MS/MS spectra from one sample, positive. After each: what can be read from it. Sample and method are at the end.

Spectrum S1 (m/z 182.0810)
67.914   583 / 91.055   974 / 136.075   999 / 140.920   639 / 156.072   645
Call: Precursor loses CH2O2 to 136.075. C9H12NO3+; most likely C9H11NO3 as [M+H]+. No structure assigned. Confidence 0.87. Eluted at 367 s. Energy setting: 50.
Chance of each structure for C9H11NO3 [M+H]+: 0.32 3-Hydroxyphenylalanine, NC(Cc1cccc(O)c1)C(=O)O; 0.04 Tyrosine, NC(Cc1ccc(O)cc1)C(=O)O; 0.03 o-Tyrosine, NC(Cc1ccccc1O)C(=O)O; 0.61 other

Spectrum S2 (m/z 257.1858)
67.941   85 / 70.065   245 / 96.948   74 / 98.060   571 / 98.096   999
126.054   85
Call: Tentative composition C13H25N2O3+. Confidence 0.83. The spectrum may be mixed. Eluted at 366 s. Energy setting: 50.

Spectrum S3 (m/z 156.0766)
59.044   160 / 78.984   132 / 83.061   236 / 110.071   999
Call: Precursor loses CH2O2 to 110.071. Tentatively histidine, NC(Cc1c[nH]cn1)C(=O)O or a related isomer (C6H9N3O2, [M+H]+). Confidence 0.64. Eluted at 367 s. Energy setting: 50.
Chance of each structure for C6H9N3O2 [M+H]+: 0.33 histidine, NC(Cc1c[nH]cn1)C(=O)O; 0.67 other

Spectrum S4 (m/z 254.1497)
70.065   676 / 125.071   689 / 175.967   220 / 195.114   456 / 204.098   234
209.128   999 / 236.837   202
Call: Precursor loses CH3NO to 209.128. Tentative composition C12H20N3O3+. Confidence 0.70. Eluted at 365 s. Energy setting: 50.

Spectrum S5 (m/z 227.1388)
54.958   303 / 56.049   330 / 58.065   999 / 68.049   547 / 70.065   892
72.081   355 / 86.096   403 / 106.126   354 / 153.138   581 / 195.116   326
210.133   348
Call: Precursor loses C2H2O3 to 153.138. C11H19N2O3+; most likely C11H18N2O3 as [M+H]+. No structure assigned. Likely class: Carboxylic acids and derivatives. Confidence 0.90. Eluted at 366 s. Energy setting: 50.
Chance of each structure for C11H18N2O3 [M+H]+: 0.12 cyclo(L-Leu-L-4-Hyp), CC(C)CC1NC(=O)C2CC(O)CN2C1=O; 0.10 CC(C)CC1NC(=O)C2C(O)CCN2C1=O; 0.07 CCC(C)C1NC(=O)C2C(O)CCN2C1=O; 0.04 CCC(C)C1NC(=O)C2CCC(O)N2C1=O; 0.04 Staphyloamide A, CCC(C)C1NC(=O)C2(O)CCCN2C1=O; 0.63 other

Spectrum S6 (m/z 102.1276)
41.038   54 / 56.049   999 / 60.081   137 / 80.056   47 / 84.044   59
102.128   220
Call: C6H16N+; most likely C6H15N as [M+H]+. No structure assigned. The spectrum may be mixed. Eluted at 364 s. Energy setting: 50.

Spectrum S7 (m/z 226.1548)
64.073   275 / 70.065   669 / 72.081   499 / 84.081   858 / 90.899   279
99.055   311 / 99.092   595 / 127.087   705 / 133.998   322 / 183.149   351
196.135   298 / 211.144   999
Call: Precursor loses HNCO to 183.149. The ion is C11H20N3O2+. Confidence 0.94. Eluted at 365 s. Energy setting: 50.

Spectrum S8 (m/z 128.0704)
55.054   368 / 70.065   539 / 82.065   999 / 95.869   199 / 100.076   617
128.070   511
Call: Precursor loses CO to 100.076, CH2O2 to 82.065. C6H10NO2+; most likely C6H9NO2 as [M+H]+. No structure assigned. Confidence 0.79. Eluted at 367 s. Energy setting: 50.

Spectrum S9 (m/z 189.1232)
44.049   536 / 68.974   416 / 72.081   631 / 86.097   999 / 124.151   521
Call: C8H17N2O3+; most likely C8H16N2O3 as [M+H]+. No structure assigned. Likely class: Carboxylic acids and derivatives. Confidence 0.71. Eluted at 366 s. Energy setting: 50.

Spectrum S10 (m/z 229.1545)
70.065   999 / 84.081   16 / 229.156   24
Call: C11H21N2O3+; most likely C11H20N2O3 as [M+H]+. No structure assigned. Confidence 0.70. Eluted at 364 s. Energy setting: 50.

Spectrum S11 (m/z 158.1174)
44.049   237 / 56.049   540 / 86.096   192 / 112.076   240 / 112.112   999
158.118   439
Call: Precursor loses CH2O2 to 112.112, C2H6O to 112.076. C8H16NO2+; most likely C8H15NO2 as [M+H]+. No structure assigned. Likely class: Carboxylic acids and derivatives. Confidence 0.78. Eluted at 366 s. Energy setting: 50.

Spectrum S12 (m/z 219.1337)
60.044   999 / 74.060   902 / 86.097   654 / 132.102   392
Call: Tentatively Serylleucine, CC(C)CC(NC(=O)C(N)CO)C(=O)O or a related isomer (C9H18N2O4, [M+H]+). Likely class: Carboxylic acids and derivatives. Confidence 0.64. Eluted at 367 s. Energy setting: 50.
Chance of each structure for C9H18N2O4 [M+H]+: 0.36 Serylleucine, CC(C)CC(NC(=O)C(N)CO)C(=O)O; 0.64 other

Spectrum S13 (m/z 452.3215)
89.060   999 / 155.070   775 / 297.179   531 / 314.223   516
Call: Tentative composition C22H46NO8+. This scan alone may not settle the call. Confidence 0.89. Eluted at 367 s. Energy setting: 50.

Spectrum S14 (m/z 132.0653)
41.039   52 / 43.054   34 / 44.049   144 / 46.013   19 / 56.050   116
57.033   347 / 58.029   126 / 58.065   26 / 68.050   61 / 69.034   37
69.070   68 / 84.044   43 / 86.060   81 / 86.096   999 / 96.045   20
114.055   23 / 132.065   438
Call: Precursor loses C2H5NO2 to 57.033. The ion is C5H10NO3+. The spectrum may be mixed. Eluted at 364 s. Energy setting: 50.

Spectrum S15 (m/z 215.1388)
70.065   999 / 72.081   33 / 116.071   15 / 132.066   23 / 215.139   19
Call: [M+H]+ of C10H18N2O3; probably H-Pro-Val-OH, CC(C)C(NC(=O)C1CCCN1)C(=O)O or a near isomer. Likely class: Carboxylic acids and derivatives. Confidence 0.78. Eluted at 364 s. Energy setting: 50.
Chance of each structure for C10H18N2O3 [M+H]+: 0.78 H-Pro-Val-OH, CC(C)C(NC(=O)C1CCCN1)C(=O)O; 0.22 other

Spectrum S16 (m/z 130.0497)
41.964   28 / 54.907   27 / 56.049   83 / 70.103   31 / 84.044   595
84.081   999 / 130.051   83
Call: Precursor loses CH2O2 to 84.044. The ion is C5H8NO3+. Some main peaks are unassigned, so the spectrum may be mixed. The spectrum may be mixed. Eluted at 365 s. Energy setting: 50.

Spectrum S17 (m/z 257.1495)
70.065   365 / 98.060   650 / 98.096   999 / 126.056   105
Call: C12H21N2O4+; most likely C12H20N2O4 as [M+H]+. No structure assigned. Likely class: Carboxylic acids and derivatives. Confidence 0.89. Eluted at 365 s. Energy setting: 50.

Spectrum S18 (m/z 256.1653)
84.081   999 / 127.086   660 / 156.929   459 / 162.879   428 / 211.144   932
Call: Precursor loses CH3NO to 211.144. Tentative composition C12H22N3O3+. Likely class: Carboxylic acids and derivatives. Confidence 0.51. Eluted at 365 s. Energy setting: 50.
Chance of each structure for C12H21N3O3 [M+H]+: 0.34 Pyrrolysine, CC1CC=NC1C(=O)NCCCCC(N)C(=O)O; 0.66 other

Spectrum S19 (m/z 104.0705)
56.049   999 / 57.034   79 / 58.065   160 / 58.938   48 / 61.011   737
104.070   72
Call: Precursor loses CH2O2 to 58.065. C4H10NO2+; most likely C4H9NO2 as [M+H]+. No structure assigned. Confidence 0.86. Eluted at 365 s. Energy setting: 50.
Chance of each structure for C4H9NO2 [M+H]+: 0.11 (3-aminooxetan-3-yl)methanol, NC1(CO)COC1; 0.89 other

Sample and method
Organism or sample type: Escherichia coli
MS platform: Thermo Orbitrap Exploris 240
Strain: clinical isolate
Time: 4 h
Material: culture supernatant
Dose: 4x MIC
Data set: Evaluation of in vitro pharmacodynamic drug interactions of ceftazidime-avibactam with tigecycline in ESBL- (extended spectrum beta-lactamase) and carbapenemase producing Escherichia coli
